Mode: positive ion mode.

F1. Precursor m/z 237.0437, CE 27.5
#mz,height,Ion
55.055,1541,C4H7+
58.996,3191,C2H3S+
69.071,2010,C5H9+
79.055,1500,C6H7+
83.086,3210,C6H11+
99.027,1541,C5H7S+
101.042,4299,C5H9S+
102.968,2080,C3H3S2+
104.983,1580,C3H5S2+
111.027,1750,C6H7S+
112.035,3259,
113.042,10000,C6H9S+
131.053,1780,C6H11OS+
163.025,5132,C6H11OS2+
Annotation: Tentative composition C9H17OS3+.

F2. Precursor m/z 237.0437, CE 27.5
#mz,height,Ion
58.996,820,C2H3S+
61.012,3081,C2H5S+
69.071,630,C5H9+
70.996,1040,C3H3S+
73.011,1281,C3H5S+
75.027,280,
87.027,320,
101.043,280,
103.058,10000,C5H11S+
104.983,3411,C3H5S2+
113.042,480,C6H9S+
147.030,2080,C6H11S2+
165.041,530,C6H13OS2+
237.045,290,precursor
Annotation: Tentative composition C9H17OS3+.
Ranked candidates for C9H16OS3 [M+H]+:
- 2-[1-(thietan-3-ylsulfanyl)propylsulfanylmethyl]oxirane, CCC(SCC1CO1)SC1CSC1 (13%)
- 2-Propenyl 1-(1-propenylsulfinyl)propyl disulfide, C=CCSSC(CC)[S+]([O-])C=CC (8%)
- 2-methyl-4-(prop-2-enyldisulfanyl)thiane 1-oxide, C=CCSSC1CCS(=O)C(C)C1 (6%)
- 2-Propenyl 1-(2-propenylsulfinyl)propyl disulfide, C=CCSSC(CC)[S+]([O-])CC=C (5%)
- 1-Propenyl 1-(2-propenylsulfinyl)propyl disulfide, C=CC[S+]([O-])C(CC)SSC=CC (5%)
- something else (63%)

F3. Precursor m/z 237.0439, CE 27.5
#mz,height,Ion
55.055,1920,C4H7+
58.996,1440,C2H3S+
61.012,4431,C2H5S+
73.011,5518,C3H5S+
81.071,1390,C6H9+
83.086,2040,C6H11+
89.006,1440,C3H5OS+
99.027,1639,C5H7S+
104.983,10000,C3H5S2+
113.042,5469,C6H9S+
114.050,1680,
118.999,2781,C4H7S2+
139.039,1390,
145.014,1440,C6H9S2+
Annotation: Ion C9H17OS3+, likely [M+H]+ of C9H16OS3; structure open.
Ranked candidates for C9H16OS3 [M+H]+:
- 2-Propenyl 1-(2-propenylsulfinyl)propyl disulfide, C=CCSSC(CC)[S+]([O-])CC=C (22%)
- something else (78%)

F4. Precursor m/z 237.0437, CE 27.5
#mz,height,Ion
55.055,2469,C4H7+
58.996,1520,C2H3S+
61.012,4451,C2H5S+
73.011,6270,C3H5S+
79.055,1230,C6H7+
83.086,2520,C6H11+
99.027,2220,C5H7S+
104.983,10000,C3H5S2+
113.042,5259,C6H9S+
114.050,1720,
115.058,1730,C6H11S+
118.999,3550,C4H7S2+
145.014,1650,C6H9S2+
147.030,1400,C6H11S2+
Annotation: Ion C9H17OS3+, likely [M+H]+ of C9H16OS3; structure open.
Ranked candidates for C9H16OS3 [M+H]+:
- 2-Propenyl 1-(2-propenylsulfinyl)propyl disulfide, C=CCSSC(CC)[S+]([O-])CC=C (22%)
- something else (78%)

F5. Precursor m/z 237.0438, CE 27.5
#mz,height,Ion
55.055,2450,C4H7+
58.996,1860,C2H3S+
61.012,5308,C2H5S+
73.011,6582,C3H5S+
81.071,1980,C6H9+
83.086,2759,C6H11+
99.027,2380,C5H7S+
104.983,10000,C3H5S2+
112.035,1700,
113.042,7202,C6H9S+
114.050,2030,
115.058,2120,C6H11S+
118.999,3430,C4H7S2+
145.014,1650,C6H9S2+
Annotation: Ion C9H17OS3+, likely [M+H]+ of C9H16OS3; structure open.
Ranked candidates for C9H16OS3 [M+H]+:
- 2-Propenyl 1-(2-propenylsulfinyl)propyl disulfide, C=CCSSC(CC)[S+]([O-])CC=C (22%)
- something else (78%)

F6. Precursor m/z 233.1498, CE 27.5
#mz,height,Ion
56.050,1790,C3H6N+
56.966,860,
72.082,1650,C4H10N+
74.061,10000,C3H8NO+
86.097,3601,C5H12N+
101.009,1040,
119.019,1750,
132.102,1940,C6H14NO2+
145.035,3110,
161.030,1150,
163.045,870,
187.144,1300,C9H19N2O2+
191.040,1460,
233.150,950,precursor
Annotation: Ion C10H21N2O4+, likely [M+H]+ of C10H20N2O4; structure open.
Ranked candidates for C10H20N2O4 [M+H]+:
- Thr-Ile, CCC(C)C(NC(=O)C(N)C(C)O)C(=O)O (5%)
- Threonylleucine, CC(C)CC(NC(=O)C(N)C(C)O)C(=O)O (5%)
- 2-[(3-amino-2-hydroxybutanoyl)amino]-4-methylpentanoic acid, CC(C)CC(NC(=O)C(O)C(C)N)C(=O)O (4%)
- something else (86%)

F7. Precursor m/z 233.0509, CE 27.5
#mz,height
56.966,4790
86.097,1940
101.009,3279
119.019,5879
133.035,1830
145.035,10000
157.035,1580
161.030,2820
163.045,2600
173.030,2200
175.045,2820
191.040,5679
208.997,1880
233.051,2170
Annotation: Precursor loses C2H2O to 191.040, C2H4O2 to 173.030, C5H8O4 to 101.009.

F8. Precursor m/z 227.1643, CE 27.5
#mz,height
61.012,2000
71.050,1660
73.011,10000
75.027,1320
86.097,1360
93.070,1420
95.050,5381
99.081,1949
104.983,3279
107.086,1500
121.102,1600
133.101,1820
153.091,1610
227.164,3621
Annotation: Low-mass fragments fit 121.102 C9H13+, 107.086 C8H11+, 99.081 C6H11O+, 95.050 C6H7O+, 93.070 C7H9+.

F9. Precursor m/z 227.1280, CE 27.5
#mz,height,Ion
55.019,3120,C3H3O+
69.071,2300,C5H9+
93.070,1440,C7H9+
95.086,2460,C7H11+
97.065,2040,C6H9O+
99.045,1429,C5H7O2+
104.983,2190,
107.086,3569,C8H11+
123.081,1541,C8H11O+
151.076,1490,C9H11O2+
163.112,1689,C11H15O+
167.070,2200,C9H11O3+
169.086,10000,C9H13O3+
227.128,2360,precursor
Annotation: Ion C12H19O4+, likely [M+H]+ of C12H18O4; structure open.

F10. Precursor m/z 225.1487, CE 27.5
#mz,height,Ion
55.055,4260,C4H7+
81.071,3650,C6H9+
83.050,4729,C5H7O+
91.055,5869,C7H7+
119.050,4810,C8H7O+
119.086,4800,C9H11+
123.081,10000,C8H11O+
147.044,4441,
161.133,3970,C12H17+
175.039,7129,
189.128,7998,C13H17O+
207.065,8979,
207.138,5229,C13H19O2+
225.149,6758,precursor
Annotation: Ion C13H21O3+, likely [M+H]+ of C13H20O3; structure open.

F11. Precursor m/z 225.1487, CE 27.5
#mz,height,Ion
81.071,4419,C6H9+
85.029,10000,C4H5O2+
95.086,4541,C7H11+
99.045,2010,C5H7O2+
107.086,2480,C8H11+
109.101,2180,C8H13+
119.086,2090,C9H11+
121.101,2430,C9H13+
123.081,7451,C8H11O+
123.117,8481,C9H15+
149.096,3101,C10H13O+
189.128,2100,C13H17O+
207.138,4399,C13H19O2+
225.148,3579,precursor
Annotation: Ion C13H21O3+, likely [M+H]+ of C13H20O3; structure open.

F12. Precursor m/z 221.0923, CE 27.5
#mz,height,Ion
56.966,480,
60.959,310,
94.066,460,C6H8N+
98.976,380,
130.065,6519,C9H8N+
132.045,4299,C8H6NO+
148.076,320,
150.058,430,
157.076,2450,C10H9N2+
158.060,7749,C10H8NO+
175.087,10000,C10H11N2O+
203.082,360,
204.065,470,C11H10NO3+
221.092,1770,precursor
Annotation: [M+H]+ of C11H12N2O3; best candidate, uncertain: Oxindolylalanine, NC(CC1C(=O)Nc2ccccc21)C(=O)O.
Ranked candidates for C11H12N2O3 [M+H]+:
- Oxindolylalanine, NC(CC1C(=O)Nc2ccccc21)C(=O)O (63%)
- O=C(O)C1CC2c3ccccc3NOC2N1 (4%)
- 2-(3-amino-2-oxo-3,4-dihydro-1H-quinolin-4-yl)acetic acid, NC1C(=O)Nc2ccccc2C1CC(=O)O (4%)
- O=C(O)C1CC2(O)c3ccccc3NC2N1 (3%)
- something else (26%)

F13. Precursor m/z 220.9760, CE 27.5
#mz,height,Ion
61.012,1750,C2H5S+
79.055,1290,C6H7+
81.071,1379,C6H9+
91.055,1250,C7H7+
93.070,1390,C7H9+
105.001,1260,C3H5O2S+
105.070,1750,
116.983,8281,C4H5S2+
119.086,2170,
124.034,1130,C7H8S+•
157.014,1630,C7H9S2+
161.133,2300,
175.148,1160,
220.976,10000,precursor
Annotation: Tentative composition C7H9O2S3+.

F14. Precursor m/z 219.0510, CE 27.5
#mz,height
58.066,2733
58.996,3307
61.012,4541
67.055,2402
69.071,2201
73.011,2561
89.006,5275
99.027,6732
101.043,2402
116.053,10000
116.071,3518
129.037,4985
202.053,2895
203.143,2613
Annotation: Unknown.

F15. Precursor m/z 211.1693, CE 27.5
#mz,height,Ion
55.055,1479,C4H7+
67.055,3010,C5H7+
69.071,1801,C5H9+
81.071,2661,C6H9+
95.086,4031,C7H11+
107.086,2661,C8H11+
109.102,10000,C8H13+
119.086,2661,
123.081,1490,C8H11O+
133.101,2080,C10H13+
135.117,6548,C10H15+
137.096,1710,C9H13O+
175.148,2190,C13H19+
193.159,1660,C13H21O+
Annotation: Ion C13H23O2+, likely [M+H]+ of C13H22O2; structure open.

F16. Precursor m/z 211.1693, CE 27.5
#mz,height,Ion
67.055,2820,C5H7+
69.071,1860,C5H9+
73.011,1650,
81.071,3049,C6H9+
95.086,3911,C7H11+
104.983,3259,
107.086,2681,C8H11+
109.102,10000,C8H13+
119.086,2480,
133.101,1810,C10H13+
135.117,6602,C10H15+
137.096,1880,C9H13O+
175.148,1870,C13H19+
193.159,1591,C13H21O+
Annotation: Ion C13H23O2+, likely [M+H]+ of C13H22O2; structure open.

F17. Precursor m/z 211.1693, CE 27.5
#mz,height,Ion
67.055,2820,C5H7+
69.071,1860,C5H9+
73.011,1650,
81.071,3049,C6H9+
95.086,3911,C7H11+
104.983,3259,
107.086,2681,C8H11+
109.102,10000,C8H13+
119.086,2480,
133.101,1810,C10H13+
135.117,6602,C10H15+
137.096,1880,C9H13O+
175.148,1870,C13H19+
193.159,1591,C13H21O+
Annotation: Ion C13H23O2+, likely [M+H]+ of C13H22O2; structure open.

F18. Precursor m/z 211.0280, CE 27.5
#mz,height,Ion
56.966,950,
58.996,1580,C2H3S+
61.012,2111,C2H5S+
69.071,680,C5H9+
73.011,10000,C3H5S+
78.968,2390,CH3S2+
79.055,730,C6H7+
81.071,840,C6H9+
104.983,4780,C3H5S2+
113.042,1400,C6H9S+
121.014,1060,C4H9S2+
137.010,1080,C4H9OS2+
145.014,600,C6H9S2+
164.989,720,
Annotation: Ion C7H15OS3+, likely [M+H]+ of C7H14OS3; structure open.
Ranked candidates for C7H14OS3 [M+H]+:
- 1-(Methylsulfinyl)propyl 1-propenyl disulfide, CC=CSSC(CC)[S+](C)[O-] (6%)
- Methyl 1-(2-propenylsulfinyl)propyl disulfide, C=CC[S+]([O-])C(CC)SSC (5%)
- Methyl 1-(1-propenylsulfinyl)propyl disulfide, CC=C[S+]([O-])C(CC)SSC (5%)
- something else (84%)

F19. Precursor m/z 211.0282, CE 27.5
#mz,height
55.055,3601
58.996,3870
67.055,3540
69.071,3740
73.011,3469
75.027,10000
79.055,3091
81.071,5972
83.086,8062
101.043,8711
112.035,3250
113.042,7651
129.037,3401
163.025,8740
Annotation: Precursor loses CH4S to 163.025.

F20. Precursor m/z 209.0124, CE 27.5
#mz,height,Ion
58.996,5752,C2H3S+
61.012,4751,C2H5S+
73.011,1710,C3H5S+
75.027,1860,C3H7S+
85.011,730,C4H5S+
87.027,780,C4H7S+
97.011,1090,C5H5S+
99.027,1000,C5H7S+
102.968,860,C3H3S2+
104.983,10000,C3H5S2+
111.027,2500,C6H7S+
112.035,6040,
145.014,830,C6H9S2+
209.013,1610,precursor
Annotation: Tentative composition C7H13OS3+.
Ranked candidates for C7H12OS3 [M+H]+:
- [3-(Methylsulfinyl)-1-propenyl] 2-propenyl disulfide, C=CCSSC=CC[S+](C)[O-] (15%)
- 1-methylsulfinyl-3-(prop-2-enyldisulfanyl)prop-1-ene, C=CCSSCC=C[S+](C)[O-] (10%)
- 2-(2-methyl-1,3-dithiol-4-yl)ethylsulfanylmethanol, CC1SC=C(CCSCO)S1 (9%)
- something else (66%)

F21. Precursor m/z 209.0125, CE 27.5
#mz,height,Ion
67.055,480,C5H7+
69.071,540,C5H9+
79.055,790,C6H7+
93.071,440,C7H9+
97.011,590,C5H5S+
99.027,530,C5H7S+
101.043,650,C5H9S+
111.027,2480,C6H7S+
112.035,3320,
113.042,10000,C6H9S+
129.037,570,C6H9OS+
130.045,760,
142.999,1689,C6H7S2+
161.009,600,C6H9OS2+
Annotation: Ion C7H13OS3+, likely [M+H]+ of C7H12OS3; structure open.

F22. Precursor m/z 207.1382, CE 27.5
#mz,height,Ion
69.034,820,C4H5O+
91.055,2729,C7H7+
105.070,1840,C8H9+
116.983,10000,
119.050,1970,C8H7O+
119.086,2469,C9H11+
132.978,1110,
133.101,920,C10H13+
147.044,1331,
147.117,900,C11H15+
161.133,1680,C12H17+
175.039,1639,
189.128,4370,C13H17O+
207.138,3701,precursor
Annotation: The ion is C13H19O2+.

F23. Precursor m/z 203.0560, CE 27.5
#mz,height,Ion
58.996,6309,C2H3S+
61.012,1150,C2H5S+
67.055,2639,C5H7+
69.071,2830,C5H9+
73.011,10000,C3H5S+
97.065,3950,C6H9O+
101.043,8672,C5H9S+
104.983,1290,C3H5S2+
113.042,6582,C6H9S+
118.999,1260,C4H7S2+
129.037,5190,C6H9OS+
130.045,2010,
131.053,2070,C6H11OS+
203.056,1520,precursor
Annotation: Tentative composition C9H15OS2+.

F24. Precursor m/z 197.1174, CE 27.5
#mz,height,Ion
70.959,2140,
93.070,2090,C7H9+
105.070,2849,C8H9+
107.086,10000,C8H11+
121.102,1949,C9H13+
132.958,3420,
133.101,5850,C10H13+
150.969,4871,
151.112,2100,C10H15O+
155.974,2380,
167.107,2649,C10H15O2+
173.985,3130,
179.107,4480,C11H15O2+
197.117,5601,precursor
Annotation: [M+H]+ of C11H16O3, probably Loliolide, CC1(C)CC(O)CC2(C)OC(=O)C=C12.
Ranked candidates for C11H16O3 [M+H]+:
- Loliolide, CC1(C)CC(O)CC2(C)OC(=O)C=C12 (71%)
- CC1C2CC(C1CO)C1C(=O)OCC21 (5%)
- something else (24%)

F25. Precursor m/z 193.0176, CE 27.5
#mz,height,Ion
69.071,4829,C5H9+
73.011,2469,C3H5S+
75.027,7798,C3H7S+
79.055,1610,C6H7+
81.071,1470,C6H9+
85.011,1810,C4H5S+
89.043,3701,C4H9S+
99.027,10000,C5H7S+
112.035,2240,
113.042,3081,C6H9S+
114.050,6909,
118.999,1400,C4H7S2+
122.939,3130,C2H3S3+
145.014,1851,C6H9S2+
Annotation: Tentative composition C7H13S3+.

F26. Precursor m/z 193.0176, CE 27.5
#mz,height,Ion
69.071,5010,C5H9+
73.012,2350,C3H5S+
75.027,7949,C3H7S+
79.055,1820,C6H7+
81.071,1520,C6H9+
85.011,1510,C4H5S+
89.043,3689,C4H9S+
95.086,1040,C7H11+
99.027,10000,C5H7S+
112.035,2209,
113.042,2739,C6H9S+
114.050,6802,
122.940,3760,C2H3S3+
145.014,1780,C6H9S2+
Annotation: Tentative composition C7H13S3+.

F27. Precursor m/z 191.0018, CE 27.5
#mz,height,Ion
79.055,220,
97.011,1610,C5H5S+
111.027,8628,C6H7S+
112.035,10000,
142.999,1780,C6H7S2+
191.002,870,precursor
Annotation: Ion C7H11S3+, likely [M+H]+ of C7H10S3; structure open.
Ranked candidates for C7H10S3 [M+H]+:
- 2,4-dimethyl-3-(methyldisulfanyl)thiophene, CSSc1c(C)csc1C (21%)
- 3,4-dimethyl-2-(methyldisulfanyl)thiophene, CSSc1scc(C)c1C (4%)
- something else (75%)

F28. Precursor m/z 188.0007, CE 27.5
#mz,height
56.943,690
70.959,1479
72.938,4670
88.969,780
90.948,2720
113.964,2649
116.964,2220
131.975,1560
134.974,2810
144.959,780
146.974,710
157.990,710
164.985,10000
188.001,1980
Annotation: Reads as inorganic or metal-containing ion.

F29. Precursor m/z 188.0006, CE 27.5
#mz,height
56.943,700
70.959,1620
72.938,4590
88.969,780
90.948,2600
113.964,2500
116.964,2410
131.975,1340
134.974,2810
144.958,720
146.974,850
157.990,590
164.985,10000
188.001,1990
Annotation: Reads as inorganic or metal-containing ion.

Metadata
Species named by the depositors: Allium macrostemon
Acquired on: Q Exactive
Study: Reference metabolome of Allium macrostemon, several tissues, redundant spectra removed
